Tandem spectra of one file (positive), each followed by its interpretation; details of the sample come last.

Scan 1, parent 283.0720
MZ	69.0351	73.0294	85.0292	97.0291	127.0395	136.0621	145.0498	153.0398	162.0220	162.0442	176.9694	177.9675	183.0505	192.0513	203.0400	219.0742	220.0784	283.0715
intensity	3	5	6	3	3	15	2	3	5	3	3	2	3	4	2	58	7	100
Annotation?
Small ions: 136.0621 C5H6N5+, 97.0291 C5H5O2+, 85.0292 C4H5O2+, 73.0294 C3H5O2+. Often a marker: 136.0621 (protonated adenine); isomers are possible. tR 1.5 min.

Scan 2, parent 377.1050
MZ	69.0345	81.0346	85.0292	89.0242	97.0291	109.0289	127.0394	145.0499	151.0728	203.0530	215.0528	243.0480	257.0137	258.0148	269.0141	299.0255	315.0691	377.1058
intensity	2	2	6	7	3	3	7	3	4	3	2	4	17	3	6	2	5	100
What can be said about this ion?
Neutral losses: C6H10O5 to 215.0528. Small ions: 127.0394 C6H7O3+, 109.0289 C6H5O2+, 97.0291 C5H5O2+, 89.0242 C3H5O3+, 85.0292 C4H5O2+, 69.0345 C4H5O+. tR 1.5 min.

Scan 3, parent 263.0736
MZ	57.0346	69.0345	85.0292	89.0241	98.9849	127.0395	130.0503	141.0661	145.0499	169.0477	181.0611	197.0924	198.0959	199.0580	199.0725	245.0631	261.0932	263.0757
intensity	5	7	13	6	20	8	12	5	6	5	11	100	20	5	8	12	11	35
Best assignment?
Neutral losses: H2O to 245.0631. Small ions: 141.0661 C6H9N2O2+, 130.0503 C5H8NO3+, 127.0395 C6H7O3+, 89.0241 C3H5O3+, 85.0292 C4H5O2+, 69.0345 C4H5O+. tR 1.5 min.

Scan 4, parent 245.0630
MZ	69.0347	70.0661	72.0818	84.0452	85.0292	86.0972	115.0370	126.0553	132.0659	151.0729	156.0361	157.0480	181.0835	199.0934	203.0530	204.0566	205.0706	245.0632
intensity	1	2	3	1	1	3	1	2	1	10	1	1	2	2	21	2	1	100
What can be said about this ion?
Neutral losses: C2H2O to 203.0530. Small ions: 126.0553 C6H8NO2+, 85.0292 C4H5O2+. tR 1.5 min.

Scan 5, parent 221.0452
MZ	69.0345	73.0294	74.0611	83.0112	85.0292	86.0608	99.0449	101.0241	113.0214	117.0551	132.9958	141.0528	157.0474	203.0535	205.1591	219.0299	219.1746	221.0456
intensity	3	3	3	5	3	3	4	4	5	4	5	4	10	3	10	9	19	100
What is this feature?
Small ions: 101.0241 C4H5O3+, 99.0449 C5H7O2+, 86.0608 C4H8NO+, 85.0292 C4H5O2+, 74.0611 C3H8NO+, 69.0345 C4H5O+. tR 1.5 min.

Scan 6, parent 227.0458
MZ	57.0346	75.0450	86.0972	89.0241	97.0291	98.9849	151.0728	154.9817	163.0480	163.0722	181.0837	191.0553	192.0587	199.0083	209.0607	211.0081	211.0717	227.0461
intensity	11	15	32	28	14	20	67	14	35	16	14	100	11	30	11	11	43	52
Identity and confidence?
Small ions: 97.0291 C5H5O2+, 89.0241 C3H5O3+, 75.0450 C3H7O2+. tR 1.5 min.

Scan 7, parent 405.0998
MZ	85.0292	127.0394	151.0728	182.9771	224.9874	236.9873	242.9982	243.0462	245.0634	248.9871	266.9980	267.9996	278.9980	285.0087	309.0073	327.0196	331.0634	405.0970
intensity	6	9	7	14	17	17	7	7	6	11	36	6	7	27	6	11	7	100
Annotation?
Small ions: 127.0394 C6H7O3+, 85.0292 C4H5O2+. tR 1.5 min.

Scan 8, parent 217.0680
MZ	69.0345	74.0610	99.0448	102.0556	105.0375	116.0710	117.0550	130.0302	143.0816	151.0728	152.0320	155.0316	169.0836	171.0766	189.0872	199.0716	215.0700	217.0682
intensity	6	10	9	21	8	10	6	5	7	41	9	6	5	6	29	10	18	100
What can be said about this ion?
Small ions: 171.0766 C7H11N2O3+, 143.0816 C6H11N2O2+, 117.0550 C5H9O3+. tR 1.5 min.

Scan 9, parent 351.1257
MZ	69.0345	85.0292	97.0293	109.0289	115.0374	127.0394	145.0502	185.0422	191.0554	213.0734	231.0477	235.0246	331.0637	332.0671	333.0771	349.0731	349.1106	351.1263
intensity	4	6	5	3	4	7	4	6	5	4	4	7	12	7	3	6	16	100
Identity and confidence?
Tentative composition C12H24NaO10+. (p = 0.65). tR 1.5 min.
Peak formulas, by exact mass: m/z 69.0345 C4H5O+; m/z 85.0292 C4H5O2+; m/z 97.0293 C5H5O2+; m/z 109.0289 C6H5O2+; m/z 115.0374 C3H8NaO3+; m/z 127.0394 C6H7O3+; m/z 145.0502 C6H9O4+; m/z 185.0422 C6H10NaO5+ (loss of C6H14O5); m/z 191.0554 C7H11O6+ (loss of C5H13NaO4); m/z 213.0734 C8H14NaO5+ (loss of C4H10O5); m/z 231.0477 C7H12NaO7+ (loss of C5H12O3); m/z 351.1263 C12H24NaO10+ (precursor)

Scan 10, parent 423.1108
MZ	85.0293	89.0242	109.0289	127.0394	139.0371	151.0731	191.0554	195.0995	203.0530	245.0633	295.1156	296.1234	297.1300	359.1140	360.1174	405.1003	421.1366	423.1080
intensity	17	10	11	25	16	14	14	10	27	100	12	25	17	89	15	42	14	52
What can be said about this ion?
Small ions: 127.0394 C6H7O3+, 109.0289 C6H5O2+, 89.0242 C3H5O3+, 85.0293 C4H5O2+. tR 1.5 min.

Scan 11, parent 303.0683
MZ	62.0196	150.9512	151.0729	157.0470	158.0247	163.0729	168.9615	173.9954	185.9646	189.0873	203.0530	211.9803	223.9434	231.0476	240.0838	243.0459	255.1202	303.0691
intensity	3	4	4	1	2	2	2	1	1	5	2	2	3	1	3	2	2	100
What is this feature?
Not annotated. tR 1.5 min.

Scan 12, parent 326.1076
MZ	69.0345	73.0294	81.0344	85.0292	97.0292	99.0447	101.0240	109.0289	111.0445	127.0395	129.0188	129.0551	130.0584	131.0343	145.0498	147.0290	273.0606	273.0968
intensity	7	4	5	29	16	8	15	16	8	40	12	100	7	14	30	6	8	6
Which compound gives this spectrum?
Likely formula C11H16O10 ([M+NH4]+, ion C11H20NO10+). (p = 0.79). tR 1.5 min.
Peak formulas, by exact mass: m/z 69.0345 C4H5O+; m/z 73.0294 C3H5O2+; m/z 81.0344 C5H5O+; m/z 85.0292 C4H5O2+; m/z 97.0292 C5H5O2+; m/z 99.0447 C5H7O2+; m/z 101.0240 C4H5O3+; m/z 109.0289 C6H5O2+; m/z 111.0445 C6H7O2+; m/z 127.0395 C6H7O3+ (loss of C5H13NO7); m/z 129.0188 C5H5O4+ (loss of C6H15NO6); m/z 129.0551 C6H9O3+ (loss of C5H11NO7); m/z 131.0343 C5H7O4+ (loss of C6H13NO6); m/z 145.0498 C6H9O4+ (loss of C5H11NO6); m/z 147.0290 C5H7O5+ (loss of C6H13NO5); m/z 273.0606 C11H13O8+ (loss of 2 H2O + NH3)

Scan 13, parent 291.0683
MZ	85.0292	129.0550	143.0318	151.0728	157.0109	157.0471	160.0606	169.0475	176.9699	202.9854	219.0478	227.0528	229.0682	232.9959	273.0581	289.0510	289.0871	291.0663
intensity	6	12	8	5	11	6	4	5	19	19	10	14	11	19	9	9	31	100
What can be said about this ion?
Neutral losses: H2O to 273.0581, CH2O2 + H2O to 227.0528. Small ions: 129.0550 C6H9O3+, 85.0292 C4H5O2+. tR 1.5 min.

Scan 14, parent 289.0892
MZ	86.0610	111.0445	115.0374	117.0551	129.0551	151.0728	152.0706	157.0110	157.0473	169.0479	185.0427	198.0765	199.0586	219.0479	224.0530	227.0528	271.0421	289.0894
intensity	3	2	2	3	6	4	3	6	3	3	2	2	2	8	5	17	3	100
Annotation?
Likely formula C10H18O8 ([M+Na]+, ion C10H18NaO8+). This scan alone may not settle the call. (p = 0.79). tR 1.5 min.
Peak formulas, by exact mass: m/z 111.0445 C6H7O2+ (loss of C4H11NaO6); m/z 115.0374 C3H8NaO3+ (loss of C7H10O5); m/z 117.0551 C5H9O3+ (loss of C5H9NaO5); m/z 129.0551 C6H9O3+ (loss of C4H9NaO5); m/z 151.0728 C7H12NaO2+ (loss of C3H6O6); m/z 157.0110 C4H6NaO5+ (loss of C6H12O3); m/z 157.0473 C5H10NaO4+ (loss of C5H8O4); m/z 169.0479 C6H10NaO4+ (loss of C4H8O4); m/z 185.0427 C6H10NaO5+ (loss of C4H8O3); m/z 199.0586 C7H12NaO5+ (loss of C3H6O3); m/z 219.0479 C6H12NaO7+ (loss of C4H6O); m/z 227.0528 C8H12NaO6+ (loss of C2H6O2); m/z 289.0894 C10H18NaO8+ (precursor)

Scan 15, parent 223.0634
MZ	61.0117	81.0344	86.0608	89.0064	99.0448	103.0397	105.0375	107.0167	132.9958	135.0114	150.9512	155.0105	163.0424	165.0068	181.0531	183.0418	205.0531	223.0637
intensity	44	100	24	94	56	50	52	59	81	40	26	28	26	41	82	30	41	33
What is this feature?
Neutral losses: H2O to 205.0531, C2H2O to 181.0531, C2H4O2 to 163.0424, C6H10O5 to 61.0117. Small ions: 103.0397 C4H7O3+, 99.0448 C5H7O2+, 81.0344 C5H5O+. tR 1.5 min.

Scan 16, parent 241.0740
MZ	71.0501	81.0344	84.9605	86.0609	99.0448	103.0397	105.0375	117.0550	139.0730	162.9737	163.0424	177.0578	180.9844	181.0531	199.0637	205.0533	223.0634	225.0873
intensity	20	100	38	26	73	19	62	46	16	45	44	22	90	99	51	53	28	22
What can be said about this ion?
Neutral losses: H2O to 223.0634, 2 H2O to 205.0533, C2H2O to 199.0637, C2H4O2 to 181.0531. Small ions: 117.0550 C5H9O3+, 103.0397 C4H7O3+, 99.0448 C5H7O2+, 86.0609 C4H8NO+, 81.0344 C5H5O+, 71.0501 C4H7O+. tR 1.6 min.

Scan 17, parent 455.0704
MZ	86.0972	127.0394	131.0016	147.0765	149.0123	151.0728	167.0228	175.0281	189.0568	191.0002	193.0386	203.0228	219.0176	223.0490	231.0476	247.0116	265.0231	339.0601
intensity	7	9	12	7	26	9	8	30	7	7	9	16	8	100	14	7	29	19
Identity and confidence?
Small ions: 147.0765 C5H11N2O3+, 127.0394 C6H7O3+, 86.0972 C5H12N+. tR 1.6 min.

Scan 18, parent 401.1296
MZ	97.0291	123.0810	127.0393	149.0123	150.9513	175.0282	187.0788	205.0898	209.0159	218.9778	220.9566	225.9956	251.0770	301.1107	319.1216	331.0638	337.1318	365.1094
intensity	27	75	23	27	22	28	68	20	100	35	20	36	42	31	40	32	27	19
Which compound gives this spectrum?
Neutral losses: 2 H2O to 365.1094. Small ions: 127.0393 C6H7O3+, 123.0810 C8H11O+, 97.0291 C5H5O2+. Candidate ion formulas, none certain: C17H26N2O5PS+ (84% of fragment height). tR 1.6 min.

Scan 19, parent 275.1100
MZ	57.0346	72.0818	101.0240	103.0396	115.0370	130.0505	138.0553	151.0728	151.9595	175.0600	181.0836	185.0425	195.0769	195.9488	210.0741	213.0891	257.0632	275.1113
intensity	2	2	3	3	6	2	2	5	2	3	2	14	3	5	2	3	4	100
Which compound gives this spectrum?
Small ions: 103.0396 C4H7O3+, 72.0818 C4H10N+. tR 1.6 min.

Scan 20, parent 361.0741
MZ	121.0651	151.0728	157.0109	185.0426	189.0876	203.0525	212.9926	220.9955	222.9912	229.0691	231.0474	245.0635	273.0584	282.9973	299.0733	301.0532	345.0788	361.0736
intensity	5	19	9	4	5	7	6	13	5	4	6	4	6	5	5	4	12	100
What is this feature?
Neutral losses: C2H4O2 to 301.0532, C6H8O6 to 185.0426. Small ions: 121.0651 C8H9O+. tR 1.6 min.

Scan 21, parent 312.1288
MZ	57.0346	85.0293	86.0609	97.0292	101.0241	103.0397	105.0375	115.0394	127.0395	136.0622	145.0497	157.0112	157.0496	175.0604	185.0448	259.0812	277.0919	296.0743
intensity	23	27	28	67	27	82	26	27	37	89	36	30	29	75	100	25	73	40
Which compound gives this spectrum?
Tentative composition C11H22NO9+. This ion alone may not settle the call. (p = 0.77). tR 1.6 min.
Peak formulas, by exact mass: m/z 57.0346 C3H5O+; m/z 85.0293 C4H5O2+; m/z 86.0609 C4H8NO+; m/z 97.0292 C5H5O2+; m/z 101.0241 C4H5O3+; m/z 103.0397 C4H7O3+; m/z 115.0394 C5H7O3+ (loss of C6H15NO6); m/z 127.0395 C6H7O3+ (loss of C5H15NO6); m/z 145.0497 C6H9O4+ (loss of C5H13NO5); m/z 157.0496 C7H9O4+ (loss of C4H13NO5); m/z 175.0604 C7H11O5+ (loss of C4H11NO4); m/z 185.0448 C8H9O5+ (loss of C3H13NO4); m/z 259.0812 C11H15O7+ (loss of 2 H2O + NH3); m/z 277.0919 C11H17O8+ (loss of H2O + NH3)

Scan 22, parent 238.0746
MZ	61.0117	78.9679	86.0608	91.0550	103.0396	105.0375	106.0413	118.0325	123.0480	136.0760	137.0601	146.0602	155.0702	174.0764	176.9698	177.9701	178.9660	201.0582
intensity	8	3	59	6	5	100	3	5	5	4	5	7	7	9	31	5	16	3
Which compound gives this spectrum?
Tentative composition C8H16NO5S+. (p = 0.51). tR 1.6 min.
Peak formulas, by exact mass: m/z 61.0117 C2H5S+ (loss of C6H11NO5); m/z 86.0608 C4H8NO+ (loss of C4H8O4S); m/z 91.0550 C7H7+ (loss of CH9NO5S); m/z 103.0396 C4H7O3+ (loss of C4H9NO2S); m/z 105.0375 C4H9OS+ (loss of C4H7NO4); m/z 118.0325 C4H8NOS+ (loss of C4H8O4); m/z 123.0480 C4H11O2S+ (loss of C4H5NO3); m/z 136.0760 C8H10NO+ (loss of H6O4S); m/z 137.0601 C8H9O2+ (loss of H7NO3S); m/z 155.0702 C8H11O3+ (loss of H5NO2S); m/z 174.0764 C7H12NO4+ (loss of CH4OS)

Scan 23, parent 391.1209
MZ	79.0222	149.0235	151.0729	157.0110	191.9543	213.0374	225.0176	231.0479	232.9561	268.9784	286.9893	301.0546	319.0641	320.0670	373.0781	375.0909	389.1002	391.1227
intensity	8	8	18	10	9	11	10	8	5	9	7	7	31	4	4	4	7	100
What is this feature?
Candidate ion formulas, none certain: C14H24NaO11+ (60% of fragment height). tR 1.6 min.

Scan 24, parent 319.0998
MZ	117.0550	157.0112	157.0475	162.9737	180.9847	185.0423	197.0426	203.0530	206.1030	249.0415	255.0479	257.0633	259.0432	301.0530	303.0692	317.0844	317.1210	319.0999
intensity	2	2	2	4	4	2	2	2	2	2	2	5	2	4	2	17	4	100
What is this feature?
Likely formula C11H20O9 ([M+Na]+, ion C11H20NaO9+). tR 1.6 min.

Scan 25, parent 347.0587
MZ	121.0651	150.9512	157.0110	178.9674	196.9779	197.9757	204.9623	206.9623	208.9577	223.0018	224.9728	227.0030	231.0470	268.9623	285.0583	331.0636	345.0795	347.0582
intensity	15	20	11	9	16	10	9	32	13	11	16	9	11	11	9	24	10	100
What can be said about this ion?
Ion formula C11H16NaO11+; adduct and structure open. This scan alone may not settle the call. tR 1.6 min.

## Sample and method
Species: Fusarium fujikuroi
Instrument: Q Exactive
Material: culture extract
Medium: low-nitrogen ICI medium (6 mM NH4NO3)
Treatment: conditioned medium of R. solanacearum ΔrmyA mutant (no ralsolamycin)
Data set: Fusarium
Accession: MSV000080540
